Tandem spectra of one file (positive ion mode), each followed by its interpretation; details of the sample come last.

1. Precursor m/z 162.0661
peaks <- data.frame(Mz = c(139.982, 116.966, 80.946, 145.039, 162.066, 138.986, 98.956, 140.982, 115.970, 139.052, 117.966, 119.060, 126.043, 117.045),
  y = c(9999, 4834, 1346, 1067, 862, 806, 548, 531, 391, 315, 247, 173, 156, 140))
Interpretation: Tentative composition C8H8N3O+. Some main peaks are unassigned, so the spectrum may be mixed. tR 1.6 min.

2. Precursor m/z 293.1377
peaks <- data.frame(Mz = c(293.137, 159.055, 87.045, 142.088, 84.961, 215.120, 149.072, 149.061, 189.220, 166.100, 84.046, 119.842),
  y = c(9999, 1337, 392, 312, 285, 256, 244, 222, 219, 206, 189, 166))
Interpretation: C15H18N4NaO+; most likely C15H18N4O as [M+Na]+. No structure assigned. This ion alone may not settle the call. tR 1.5 min.
Peaks: 84.046 C4H6NO+; 149.072 C8H9N2O+; 215.120 C13H15N2O+ loss of C2H3N2Na; 293.137 C15H18N4NaO+ (precursor)

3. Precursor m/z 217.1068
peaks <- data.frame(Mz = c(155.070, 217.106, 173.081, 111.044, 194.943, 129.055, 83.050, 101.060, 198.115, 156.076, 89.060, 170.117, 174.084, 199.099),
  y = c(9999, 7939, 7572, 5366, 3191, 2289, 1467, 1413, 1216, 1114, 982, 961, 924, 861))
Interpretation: Tentative composition C10H17O5+. tR 1.6 min.
Peaks: 83.050 C5H7O+; 89.060 C4H9O2+; 101.060 C5H9O2+; 111.044 C6H7O2+; 129.055 C6H9O3+ loss of C4H8O2; 199.099 C10H15O4+ loss of H2O; 217.106 C10H17O5+ (precursor)

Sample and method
Organism or sample type: Homo sapiens
MS platform: Q Exactive
Preparation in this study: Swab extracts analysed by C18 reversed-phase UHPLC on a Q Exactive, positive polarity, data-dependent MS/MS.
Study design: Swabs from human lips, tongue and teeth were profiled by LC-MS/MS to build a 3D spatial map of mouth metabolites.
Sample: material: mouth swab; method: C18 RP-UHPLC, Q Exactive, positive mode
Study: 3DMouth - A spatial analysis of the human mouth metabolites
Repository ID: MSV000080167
